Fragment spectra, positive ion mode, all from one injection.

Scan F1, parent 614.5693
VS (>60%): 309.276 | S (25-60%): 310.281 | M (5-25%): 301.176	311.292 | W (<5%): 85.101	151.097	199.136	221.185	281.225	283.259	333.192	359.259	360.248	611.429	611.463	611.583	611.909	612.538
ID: Ion formula probably C37H76NO5+. A better scan would help confirm this. Much of the strong signal is not assigned to this ion. Observed at 718 s.

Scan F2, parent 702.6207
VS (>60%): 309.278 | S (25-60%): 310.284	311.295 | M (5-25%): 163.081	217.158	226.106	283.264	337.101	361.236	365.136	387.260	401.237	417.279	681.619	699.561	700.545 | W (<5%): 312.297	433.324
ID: Ranked ion formulas (unconfirmed): C41H84NO7+ (score 0.65, explains 51%). Under C41H84NO7+: assigned ions: 311.295 C20H39O2+, 309.278 C20H37O2+, 226.106 C11H16NO4+, 217.158 C15H21O+. Observed at 720 s.

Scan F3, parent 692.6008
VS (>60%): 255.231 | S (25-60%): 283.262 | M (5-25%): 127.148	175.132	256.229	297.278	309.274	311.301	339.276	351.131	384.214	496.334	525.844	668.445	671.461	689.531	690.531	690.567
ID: By mass alone: 127.148 C9H19+. Ranked ion formulas (unconfirmed): C39H82NO8+ (score 0.27, explains 44%). Observed at 722 s.

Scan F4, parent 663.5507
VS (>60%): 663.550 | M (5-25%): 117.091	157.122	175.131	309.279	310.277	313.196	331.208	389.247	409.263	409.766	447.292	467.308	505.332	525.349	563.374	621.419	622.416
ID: By mass alone: 117.091 C6H13O2+. Observed at 732 s.

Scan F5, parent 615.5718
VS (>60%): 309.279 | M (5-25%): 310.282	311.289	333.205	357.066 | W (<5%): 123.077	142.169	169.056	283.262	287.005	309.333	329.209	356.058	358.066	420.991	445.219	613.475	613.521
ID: Ion formula probably C37H76NO5+. The selected precursor is its M+1 isotope peak. Observed at 736 s.

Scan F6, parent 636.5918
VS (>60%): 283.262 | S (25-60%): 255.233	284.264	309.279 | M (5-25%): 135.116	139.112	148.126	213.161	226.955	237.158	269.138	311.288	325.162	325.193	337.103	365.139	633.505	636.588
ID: C40H78NO4+; most likely C40H78NO4 as [M]+. No structure assigned. Likely class: Fatty Acyls. A better scan would help confirm this. Observed at 740 s.
Annotated peaks: 135.116 C10H15+; 139.112 C9H15O+; 283.262 C18H35O2+; 309.279 C20H37O2+; 636.588 C40H78NO4+ (precursor)
Chance of each structure for C40H78NO4 [M]+: CCCCCCCCC=CCCCCCCCC(=O)OCC[N+](C)(C)CCOC(=O)CCCCCCCCCCCCCCC (in silico): 0.17; other: 0.83

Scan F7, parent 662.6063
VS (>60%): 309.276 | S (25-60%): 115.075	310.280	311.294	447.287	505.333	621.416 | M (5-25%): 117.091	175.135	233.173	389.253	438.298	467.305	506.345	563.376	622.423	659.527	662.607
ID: C42H80NO4+; most likely C42H80NO4 as [M]+. No structure assigned. Much of the strong signal is not assigned to this ion. Observed at 742 s.

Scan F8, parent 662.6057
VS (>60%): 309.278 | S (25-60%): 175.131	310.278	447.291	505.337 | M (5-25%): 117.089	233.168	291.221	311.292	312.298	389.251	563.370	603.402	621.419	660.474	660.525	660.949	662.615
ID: C42H80NO4+; most likely C42H80NO4 as [M]+. No structure assigned. Much of the strong signal is not assigned to this ion. Observed at 743 s.

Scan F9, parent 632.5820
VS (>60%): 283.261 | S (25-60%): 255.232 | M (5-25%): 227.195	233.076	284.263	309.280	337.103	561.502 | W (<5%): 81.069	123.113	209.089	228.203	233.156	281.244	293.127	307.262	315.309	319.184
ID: Tentatively CCCCCCCCCCCCCCCC(=O)OCCOCCOCCOCCOCCCCCCCCCCCCC or a related isomer (C37H74O6, [M+NH4]+). Likely class: Fatty Acyls. A better scan would help confirm this. Observed at 746 s.
Annotated peaks: 81.069 C6H9+; 255.232 C16H31O2+; 283.261 C18H35O2+
Chance of each structure for C37H74O6 [M+NH4]+: CCCCCCCCCCCCCCCC(=O)OCCOCCOCCOCCOCCCCCCCCCCCCC: 0.32; other: 0.68

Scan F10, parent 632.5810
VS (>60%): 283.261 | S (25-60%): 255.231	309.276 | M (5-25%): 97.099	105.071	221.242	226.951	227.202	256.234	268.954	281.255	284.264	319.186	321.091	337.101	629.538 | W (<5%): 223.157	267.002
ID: Tentatively CCCCCCCCCCCCCCCC(=O)OCCOCCOCCOCCOCCCCCCCCCCCCC or a related isomer (C37H74O6, [M+NH4]+). Likely class: Fatty Acyls. A better scan would help confirm this. Observed at 747 s.
Annotated peaks: 255.231 C16H31O2+; 283.261 C18H35O2+
Chance of each structure for C37H74O6 [M+NH4]+: CCCCCCCCCCCCCCCC(=O)OCCOCCOCCOCCOCCCCCCCCCCCCC: 0.32; other: 0.68

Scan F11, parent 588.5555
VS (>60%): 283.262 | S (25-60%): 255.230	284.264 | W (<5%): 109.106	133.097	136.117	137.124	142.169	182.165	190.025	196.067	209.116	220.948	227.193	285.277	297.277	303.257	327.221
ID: C35H74NO5+; most likely C35H70O5 as [M+NH4]+. No structure assigned. A better scan would help confirm this. Observed at 757 s.
Annotated peaks: 255.230 C16H31O2+; 283.262 C18H35O2+
Chance of each structure for C35H70O5 [M+NH4]+: 2-[2-(2-tridecoxyethoxy)ethoxy]ethyl hexadecanoate, CCCCCCCCCCCCCCCC(=O)OCCOCCOCCOCCCCCCCCCCCCC: 0.42; other: 0.58

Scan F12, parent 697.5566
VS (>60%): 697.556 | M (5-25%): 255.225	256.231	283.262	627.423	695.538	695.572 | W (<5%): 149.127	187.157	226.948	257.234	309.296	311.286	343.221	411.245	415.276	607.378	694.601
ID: No confident match or formula. Observed at 757 s.

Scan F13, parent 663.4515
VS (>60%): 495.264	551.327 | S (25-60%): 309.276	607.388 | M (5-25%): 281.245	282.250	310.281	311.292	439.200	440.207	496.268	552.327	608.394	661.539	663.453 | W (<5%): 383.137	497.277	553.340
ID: Tentatively Tris(2,4-di-tert-butylphenyl)phosphate, CC(C)(C)c1ccc(OP(=O)(Oc2ccc(C(C)(C)C)cc2C(C)(C)C)Oc2ccc(C(C)(C)C)cc2C(C)(C)C)c(C(C)(C)C)c1 or a related isomer (C42H63O4P, [M+H]+). A better scan would help confirm this. Observed at 758 s.
Annotated peaks: 495.264 C30H40O4P+; 551.327 C34H48O4P+; 607.388 C38H56O4P+ loss of C4H8; 663.453 C42H64O4P+ (precursor)
Chance of each structure for C42H63O4P [M+H]+: Tris(2,4-di-tert-butylphenyl)phosphate, CC(C)(C)c1ccc(OP(=O)(Oc2ccc(C(C)(C)C)cc2C(C)(C)C)Oc2ccc(C(C)(C)C)cc2C(C)(C)C)c(C(C)(C)C)c1: 0.39; tris(2,6-ditert-butylphenyl) phosphate, CC(C)(C)c1cccc(C(C)(C)C)c1OP(=O)(Oc1c(C(C)(C)C)cccc1C(C)(C)C)Oc1c(C(C)(C)C)cccc1C(C)(C)C: 0.04; other: 0.57

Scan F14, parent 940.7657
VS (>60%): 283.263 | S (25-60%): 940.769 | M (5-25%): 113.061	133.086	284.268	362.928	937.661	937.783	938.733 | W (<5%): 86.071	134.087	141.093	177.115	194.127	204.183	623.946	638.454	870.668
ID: Tentatively the lipid PA 52:3 (C55H103O8P, [M+NH4]+). A better scan would help confirm this. Observed at 760 s.
Annotated peaks: 283.263 C18H35O2+; 940.769 C55H107NO8P+ (precursor)

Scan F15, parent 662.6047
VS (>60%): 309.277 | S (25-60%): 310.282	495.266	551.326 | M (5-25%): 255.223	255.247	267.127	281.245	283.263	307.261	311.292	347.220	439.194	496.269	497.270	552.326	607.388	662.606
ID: Ion formula probably C42H80NO4+. Observed at 764 s.

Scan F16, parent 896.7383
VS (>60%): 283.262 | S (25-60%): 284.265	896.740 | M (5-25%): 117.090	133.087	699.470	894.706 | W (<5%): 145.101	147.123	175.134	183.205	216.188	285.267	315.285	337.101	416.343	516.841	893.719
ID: Tentatively CCCCCCCCCCCCCCCC(=O)OCCOCCOCCOCCOCCOCCOCCOCCOCCOCCOCCCCCCCCCCCCC or a related isomer (C49H98O12, [M+NH4]+). Observed at 767 s.
Annotated peaks: 117.090 C6H13O2+; 283.262 C18H35O2+; 896.740 C49H102NO12+ (precursor)

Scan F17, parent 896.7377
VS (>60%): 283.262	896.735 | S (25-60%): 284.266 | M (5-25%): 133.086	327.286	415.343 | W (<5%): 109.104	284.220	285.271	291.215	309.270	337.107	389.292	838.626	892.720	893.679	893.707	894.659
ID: Tentatively CCCCCCCCCCCCCCCC(=O)OCCOCCOCCOCCOCCOCCOCCOCCOCCOCCOCCCCCCCCCCCCC or a related isomer (C49H98O12, [M+NH4]+). Observed at 768 s.
Annotated peaks: 283.262 C18H35O2+; 896.735 C49H102NO12+ (precursor)

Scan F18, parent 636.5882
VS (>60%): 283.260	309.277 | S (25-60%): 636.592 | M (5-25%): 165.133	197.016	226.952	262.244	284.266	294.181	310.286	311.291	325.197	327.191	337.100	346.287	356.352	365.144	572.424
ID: Ion formula probably C40H78NO4+. A better scan would help confirm this. Much of the strong signal is not assigned to this ion. Observed at 770 s.

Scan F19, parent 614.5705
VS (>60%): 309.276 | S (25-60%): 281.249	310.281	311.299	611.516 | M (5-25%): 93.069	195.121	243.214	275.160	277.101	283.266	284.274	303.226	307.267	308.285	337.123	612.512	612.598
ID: Ion formula probably C37H76NO5+. A better scan would help confirm this. Observed at 771 s.

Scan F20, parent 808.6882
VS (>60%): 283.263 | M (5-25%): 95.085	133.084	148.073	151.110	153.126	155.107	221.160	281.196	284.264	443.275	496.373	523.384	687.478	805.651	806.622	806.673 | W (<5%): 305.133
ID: Tentatively CCCCCCCCCCCCCCCC(=O)OCCOCCOCCOCCOCCOCCOCCOCCOCCCCCCCCCCCCC or a related isomer (C45H90O10, [M+NH4]+). A better scan would help confirm this. Observed at 772 s.
Annotated peaks: 95.085 C7H11+; 155.107 C9H15O2+; 281.196 C13H29O6+; 283.263 C18H35O2+; 523.384 C27H55O9+
Chance of each structure for C45H90O10 [M+NH4]+: CCCCCCCCCCCCCCCC(=O)OCCOCCOCCOCCOCCOCCOCCOCCOCCCCCCCCCCCCC: 0.62; other: 0.38

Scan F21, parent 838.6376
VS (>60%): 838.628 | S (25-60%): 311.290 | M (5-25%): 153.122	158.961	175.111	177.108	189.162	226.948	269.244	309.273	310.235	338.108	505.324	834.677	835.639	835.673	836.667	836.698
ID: Ion formula probably C46H89NNaO10+. Another ion of the same compound would help confirm this. Much of the strong signal is not assigned to this ion. Observed at 772 s.

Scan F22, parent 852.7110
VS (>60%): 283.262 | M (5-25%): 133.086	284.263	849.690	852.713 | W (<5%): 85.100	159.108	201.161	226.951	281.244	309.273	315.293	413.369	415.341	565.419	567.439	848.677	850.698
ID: Tentatively CCCCCCCCCCCCCCCC(=O)OCCOCCOCCOCCOCCOCCOCCOCCOCCOCCCCCCCCCCCCC or a related isomer (C47H94O11, [M+NH4]+). Observed at 773 s.
Annotated peaks: 283.262 C18H35O2+; 852.713 C47H98NO11+ (precursor)
Chance of each structure for C47H94O11 [M+NH4]+: CCCCCCCCCCCCCCCC(=O)OCCOCCOCCOCCOCCOCCOCCOCCOCCOCCCCCCCCCCCCC: 0.59; other: 0.41

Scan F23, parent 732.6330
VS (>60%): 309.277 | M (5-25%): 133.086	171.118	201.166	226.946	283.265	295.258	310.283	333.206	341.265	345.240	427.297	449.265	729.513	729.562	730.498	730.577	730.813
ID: Ion formula probably C42H86NO8+. Observed at 774 s.
Annotated peaks: 309.277 C20H37O2+; 333.206 C20H29O4+; 345.240 C22H33O3+

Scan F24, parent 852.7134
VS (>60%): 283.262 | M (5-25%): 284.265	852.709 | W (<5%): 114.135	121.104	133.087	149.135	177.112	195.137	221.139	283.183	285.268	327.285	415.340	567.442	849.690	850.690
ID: Tentatively CCCCCCCCCCCCCCCC(=O)OCCOCCOCCOCCOCCOCCOCCOCCOCCOCCCCCCCCCCCCC or a related isomer (C47H94O11, [M+NH4]+). Observed at 775 s.
Annotated peaks: 283.262 C18H35O2+; 852.709 C47H98NO11+ (precursor)
Chance of each structure for C47H94O11 [M+NH4]+: CCCCCCCCCCCCCCCC(=O)OCCOCCOCCOCCOCCOCCOCCOCCOCCOCCCCCCCCCCCCC: 0.62; other: 0.38

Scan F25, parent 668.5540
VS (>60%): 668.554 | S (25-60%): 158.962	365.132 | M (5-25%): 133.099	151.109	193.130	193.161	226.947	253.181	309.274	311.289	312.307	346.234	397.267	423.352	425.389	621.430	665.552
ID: Not annotated. Observed at 776 s.

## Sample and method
Source: Homo sapiens
Acquired on: maXis
Study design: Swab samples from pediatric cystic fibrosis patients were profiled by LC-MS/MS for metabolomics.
Method: maXis LC-MS/MS
Clinical group: pediatric cystic fibrosis
Study: Pediatric CF samples
Repository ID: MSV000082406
